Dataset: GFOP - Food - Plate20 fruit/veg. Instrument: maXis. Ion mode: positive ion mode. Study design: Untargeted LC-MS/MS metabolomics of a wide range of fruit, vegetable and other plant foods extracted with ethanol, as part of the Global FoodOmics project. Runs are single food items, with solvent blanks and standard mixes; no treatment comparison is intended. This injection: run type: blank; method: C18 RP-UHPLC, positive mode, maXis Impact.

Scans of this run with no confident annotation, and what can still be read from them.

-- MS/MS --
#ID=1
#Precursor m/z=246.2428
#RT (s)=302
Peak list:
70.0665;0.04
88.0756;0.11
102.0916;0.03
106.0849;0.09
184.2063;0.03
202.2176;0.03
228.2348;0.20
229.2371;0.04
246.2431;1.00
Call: Ion formula C14H32NO2+; adduct and structure open. A better scan would help confirm this.

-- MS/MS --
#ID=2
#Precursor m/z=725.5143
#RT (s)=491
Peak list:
109.1001;0.07 C8H13+
121.1030;0.05
133.1039;0.07
135.1165;0.05 C10H15+
148.9975;0.07
153.1353;0.07
155.0111;0.05 C3H8O5P+
183.0426;0.10 C5H12O5P+
263.2387;0.15
337.2731;0.25 C21H37O3+
597.4871;0.09
598.4869;0.05
599.5017;1.00 C39H67O4+
600.5083;0.51 C39H68O4+•
601.5189;0.11 C39H69O4+
723.4999;0.07
Call: Ion C41H74O8P+, likely [M+H]+ of C41H73O8P; structure open. Confidence 0.97.
Ranked candidates for C41H73O8P [M+H]+: CCCCCC=CCC=CCCCCCCCC(=O)OCC(COP(=O)(O)OCC)OC(=O)CCCCCCCC=CCC=CCCCCC: 30%; CCC=CCC=CCC=CCCCCCCCCCC(=O)OC(COC(=O)CCCCCCCC=CCCCCCC)COP(=O)(O)OCC: 9%; none of these: 61%

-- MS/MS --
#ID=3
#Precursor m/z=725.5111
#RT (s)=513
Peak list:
81.0714;0.04
95.0857;0.09 C7H11+
109.1014;0.08 C8H13+
123.1150;0.04
133.0988;0.04
135.1162;0.04 C10H15+
148.9970;0.09
149.1323;0.04
183.0414;0.06 C5H12O5P+
245.2268;0.05 C18H29+
263.2357;0.17
337.2710;0.12
338.2814;0.07
597.4848;0.06
599.5034;1.00 C39H67O4+
600.5062;0.44
601.5075;0.11
723.4999;0.05
Call: Ion C41H74O8P+, likely [M+H]+ of C41H73O8P; structure open. Confidence 0.98.
Ranked candidates for C41H73O8P [M+H]+: CCCCCC=CCC=CCCCCCCCC(=O)OCC(COP(=O)(O)OCC)OC(=O)CCCCCCCC=CCC=CCCCCC: 30%; CCC=CCC=CCC=CCCCCCCCCCC(=O)OC(COC(=O)CCCCCCCC=CCCCCCC)COP(=O)(O)OCC: 9%; none of these: 61%

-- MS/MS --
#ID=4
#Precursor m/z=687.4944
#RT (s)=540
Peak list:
67.0558;0.04
183.0404;0.09 C5H12O5P+
225.2192;0.05
263.2327;0.09
299.2565;0.14 C18H35O3+
337.2899;0.05 C25H37+
561.4890;1.00 C36H65O4+
562.4957;0.31 C36H66O4+•
563.4972;0.10
575.4969;0.06
Call: Likely CCCCCC=CCC=CCCCCCCCC(=O)OC(COC(=O)CCCCCCCCCCCCCC)COP(=O)(O)OCC or a close isomer (C38H71O8P, [M+H]+). Confidence 0.79.
Ranked candidates for C38H71O8P [M+H]+: CCCCCC=CCC=CCCCCCCCC(=O)OC(COC(=O)CCCCCCCCCCCCCC)COP(=O)(O)OCC: 79%; CCCC=CCCCCCCCC(=O)OCC(COP(=O)(O)OCC)OC(=O)CCCCCCCCCC=CCCCCCCCC: 3%; none of these: 18%

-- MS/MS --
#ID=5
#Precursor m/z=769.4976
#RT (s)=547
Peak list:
195.0027;1.00 C3H9NaO6P+
196.0040;0.04
575.5032;0.11
576.5051;0.07
597.4859;0.12
598.4865;0.05
599.5015;0.04
769.4935;0.37 precursor
Call: Ion formula probably C40H75NaO10P+.

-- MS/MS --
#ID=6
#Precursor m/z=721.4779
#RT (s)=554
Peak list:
81.0696;0.05 C6H9+
123.1166;0.04 C9H15+
148.9975;0.29
155.0100;0.03
183.0433;0.08 C12H7O2+
245.2267;0.06 C18H29+
263.2366;0.12
319.2636;0.05 C21H35O2+
337.2736;0.14
573.4923;0.04
575.5081;0.13
576.5113;0.07
577.5180;0.06
597.4885;0.16 C37H66NaO4+
598.4903;0.07
599.5019;1.00 C37H68NaO4+
600.5098;0.22
721.4692;0.05 precursor
Call: Ion C39H71NaO8P+, likely [M+Na]+ of C39H71O8P; structure open. A better scan would help confirm this. Confidence 0.77.
Ranked candidates for C39H71O8P [M+Na]+: CCC=CCC=CCC=CCCCCCCCC(=O)OC(COC(=O)CCCCCCCCCCCCCCC)COP(=O)(O)OCC: 29%; CCC=CCC=CCC=CCCCCCCCC(=O)OCC(COP(=O)(O)OCC)OC(=O)CCCCCCCCCCCCCCC (in silico): 4%; CCCCC=CCCCCCCCC(=O)OCC(COP(=O)(O)OCC)OC(=O)CCCCCCCCCC=CCC=CCCCCC: 4%; none of these: 63%

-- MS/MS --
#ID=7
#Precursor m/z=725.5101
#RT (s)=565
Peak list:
109.1019;0.06 C8H13+
123.1179;0.11 C9H15+
148.9974;0.60
183.0409;0.08 C5H12O5P+
245.2293;0.06
263.2371;0.13
337.2734;0.17 C21H37O3+
575.4987;0.18
576.5099;0.07
597.4868;0.31
598.4906;0.16
599.5028;1.00 C39H67O4+
600.5075;0.49
601.5133;0.12
602.5197;0.05
603.5364;0.10 C39H71O4+
723.4954;0.43
725.5060;0.07 precursor
Call: Tentatively CCCCCC=CCC=CCCCCCCCC(=O)OCC(COP(=O)(O)OCC)OC(=O)CCCCCCCC=CCC=CCCCCC or a related isomer (C41H73O8P, [M+H]+). Class: Glycerophospholipids. Confidence 0.53.
Ranked candidates for C41H73O8P [M+H]+: CCCCCC=CCC=CCCCCCCCC(=O)OCC(COP(=O)(O)OCC)OC(=O)CCCCCCCC=CCC=CCCCCC: 53%; CCC=CCC=CCC=CCCCCCCCCCC(=O)OC(COC(=O)CCCCCCCC=CCCCCCC)COP(=O)(O)OCC: 7%; CCCCC=CCC=CCCCCCCCC(=O)OCC(COP(=O)(O)OCC)OC(=O)CCCCCCCC=CCC=CCCCCCC: 3%; none of these: 37%

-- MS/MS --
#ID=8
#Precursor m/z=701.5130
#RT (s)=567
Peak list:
95.0859;0.05 C7H11+
109.1024;0.03
183.0415;0.09 C5H12O5P+
239.2377;0.05 C16H31O+
263.2381;0.06
313.2733;0.10 C19H37O3+
337.2733;0.06 C21H37O3+
561.4923;0.05
573.4932;0.06
574.4963;0.03
575.4099;0.03
575.5019;1.00
576.5081;0.45
577.5098;0.13
Call: Tentatively 1-palmitoyl-2-linoleoyl-glycero-3-phosphoethanol, CCCCCC=CCC=CCCCCCCCC(=O)OC(COC(=O)CCCCCCCCCCCCCCC)COP(=O)(O)OCC or a related isomer (C39H73O8P, [M+H]+). Class: Glycerophospholipids. Confidence 0.55.
Ranked candidates for C39H73O8P [M+H]+: 1-palmitoyl-2-linoleoyl-glycero-3-phosphoethanol, CCCCCC=CCC=CCCCCCCCC(=O)OC(COC(=O)CCCCCCCCCCCCCCC)COP(=O)(O)OCC: 55%; CCCCCC=CCC=CCCCCCCCC(=O)OCC(COP(=O)(O)OCC)OC(=O)CCCCCCCCCCCCCCC: 13%; CCCCCC=CCC=CCCCCCCCC(=O)OC(COC(=O)C(C)CCCCCCCCCCCCC)COP(=O)(O)OCC: 3%; none of these: 29%

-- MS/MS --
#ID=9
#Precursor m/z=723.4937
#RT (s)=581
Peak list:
95.0872;0.04
109.1011;0.03
148.9973;1.00
183.0412;0.05
263.2384;0.07
337.2757;0.07 C21H37O3+
443.2501;0.06 C21H41NaO6P+
467.2537;0.12 C23H41NaO6P+
575.5031;0.37
576.5089;0.15
577.5128;0.07
597.4866;0.62
598.4912;0.25
599.5030;0.32 C37H68NaO4+
600.5050;0.12
601.5174;0.10 C37H70NaO4+
615.4952;0.05
723.4933;0.84 precursor
Call: Tentatively CCCCCC=CCC=CCCCCCCCC(=O)OCC(COP(=O)(O)OCC)OC(=O)CCCCCCCCCCCCCCC or a related isomer (C39H73O8P, [M+Na]+). Confidence 0.53.
Ranked candidates for C39H73O8P [M+Na]+: 1-palmitoyl-2-linoleoyl-glycero-3-phosphoethanol, CCCCCC=CCC=CCCCCCCCC(=O)OC(COC(=O)CCCCCCCCCCCCCCC)COP(=O)(O)OCC: 30%; CCCCCC=CCC=CCCCCCCCC(=O)OCC(COP(=O)(O)OCC)OC(=O)CCCCCCCCCCCCCCC: 20%; CCCCCC=CCC=CCCCCCCCC(=O)OC(COC(=O)C(C)CCCCCCCCCCCCC)COP(=O)(O)OCC: 4%; none of these: 46%

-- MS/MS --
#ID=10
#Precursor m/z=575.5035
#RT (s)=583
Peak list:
81.0697;0.09 C6H9+
83.0866;0.05 C6H11+
85.1032;0.06
95.0856;0.12 C7H11+
96.0903;0.05
107.0883;0.04
109.1026;0.08
113.1329;0.04 C8H17+
121.1045;0.05
123.1143;0.07
133.1035;0.07
137.1334;0.08 C10H17+
151.1486;0.06 C11H19+
161.1316;0.04 C12H17+
175.1502;0.07
239.2375;0.13 C16H31O+
263.2351;0.11
575.5055;1.00
Call: Ion formula probably C37H67O4+. Confidence 0.81.

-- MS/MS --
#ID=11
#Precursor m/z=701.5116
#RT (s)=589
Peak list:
95.0856;0.04 C7H11+
109.1011;0.03
123.1170;0.03
183.0414;0.10 C5H12O5P+
239.2370;0.07 C16H31O+
263.2368;0.06
313.2742;0.09 C19H37O3+
337.2740;0.05 C21H37O3+
575.5036;1.00
576.5071;0.43
577.5110;0.09
Call: Tentatively 1-palmitoyl-2-linoleoyl-glycero-3-phosphoethanol, CCCCCC=CCC=CCCCCCCCC(=O)OC(COC(=O)CCCCCCCCCCCCCCC)COP(=O)(O)OCC or a related isomer (C39H73O8P, [M+H]+). Class: Glycerophospholipids. Confidence 0.56.
Ranked candidates for C39H73O8P [M+H]+: 1-palmitoyl-2-linoleoyl-glycero-3-phosphoethanol, CCCCCC=CCC=CCCCCCCCC(=O)OC(COC(=O)CCCCCCCCCCCCCCC)COP(=O)(O)OCC: 56%; CCCCCC=CCC=CCCCCCCCC(=O)OCC(COP(=O)(O)OCC)OC(=O)CCCCCCCCCCCCCCC: 13%; CCCCCC=CCC=CCCCCCCCC(=O)OC(COC(=O)C(C)CCCCCCCCCCCCC)COP(=O)(O)OCC: 3%; none of these: 28%

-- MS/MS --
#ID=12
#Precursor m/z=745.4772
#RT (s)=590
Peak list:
95.0875;0.06
148.9975;0.31
263.2375;0.08
301.2131;0.09 C18H30NaO2+
337.2734;0.05
467.2519;0.11 C23H41NaO6P+
575.5062;0.79
576.5048;0.29
599.5036;0.17
600.5057;0.07
601.5165;0.17
602.5187;0.06
603.5355;0.10 C39H71O4+
604.5378;0.06
621.4850;0.19 C39H66NaO4+
622.4856;0.05
623.5009;0.08 C39H68NaO4+
745.4751;1.00 precursor
Call: Ion formula probably C41H71NaO8P+. A better scan would help confirm this. Confidence 0.72.
Ranked candidates for C41H71O8P [M+Na]+: CCC=CCC=CCC=CCCCCCCCC(=O)OC(COC(=O)CCCCCCCC=CCC=CCCCCC)COP(=O)(O)OCC: 28%; CCC=CCC=CCC=CCCCCCCCCCC(=O)OC(COC(=O)CCCCCCCC=CCC=CCCC)COP(=O)(O)OCC: 4%; none of these: 68%

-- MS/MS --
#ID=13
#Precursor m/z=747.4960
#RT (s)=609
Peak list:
148.9977;0.60
170.9810;0.07 C4H5NaO4P+
301.2123;0.07 C18H30NaO2+
337.2737;0.07 C21H37O3+
465.2361;0.06 C23H39NaO6P+
467.2562;0.19
489.2352;0.09 C25H39NaO6P+
575.5043;0.55
576.5050;0.27
599.5085;0.07
601.5171;0.15
603.5338;0.07
621.4850;0.22
622.4897;0.10
623.5035;0.12 C39H68NaO4+
624.5001;0.08
745.4777;1.00
747.4917;0.35 precursor
Call: Ion formula probably C41H73NaO8P+. Another ion of the same compound would help confirm this. Confidence 0.89.

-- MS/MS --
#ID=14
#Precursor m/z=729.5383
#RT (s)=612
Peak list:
95.0855;0.05 C7H11+
109.0994;0.04
123.1151;0.06
135.1161;0.06 C10H15+
148.9969;0.15
149.1304;0.07
183.0412;0.16 C5H12O5P+
263.2368;0.13
337.2745;0.11 C21H37O3+
339.2892;0.07 C21H39O3+
575.5008;0.04
599.5002;0.09 C39H67O4+
600.5032;0.42
601.5193;1.00 C39H69O4+
602.5200;0.46
603.5342;0.46 C39H71O4+
604.5365;0.21
726.5023;0.16
Call: Ion C41H78O8P+, likely [M+H]+ of C41H77O8P; structure open. Confidence 0.91.
Ranked candidates for C41H77O8P [M+H]+: CCCCCC=CCC=CCCCCCCCC(=O)OC(COC(=O)CCCCCCCCCCCCCCCCC)COP(=O)(O)OCC: 30%; none of these: 70%

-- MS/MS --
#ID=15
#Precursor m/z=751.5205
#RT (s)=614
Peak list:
148.9980;1.00
167.0058;0.05
467.2558;0.09 C23H41NaO6P+
469.2695;0.06
576.5065;0.16
577.5186;0.11
600.5106;0.07
601.5198;0.19
602.5264;0.08
622.4882;0.22
623.4987;0.55
624.5037;0.27
625.5123;0.14
626.5171;0.06
629.5431;0.05
748.4985;0.32
749.5067;0.71
751.5198;0.26 precursor
Call: Ion C41H77NaO8P+, likely [M+Na]+ of C41H77O8P; structure open. Confidence 0.94.
Ranked candidates for C41H77O8P [M+Na]+: CCCCCCCCC=CCCCCCCCC(=O)OCC(COP(=O)(O)OCC)OC(=O)CCCCCCCC=CCCCCCCCC: 30%; CCCCCCCCC=CCCCCCCCC(=O)OCC(COP(=O)(OC)OC)OC(=O)CCCCCCCC=CCCCCCCCC: 7%; none of these: 63%
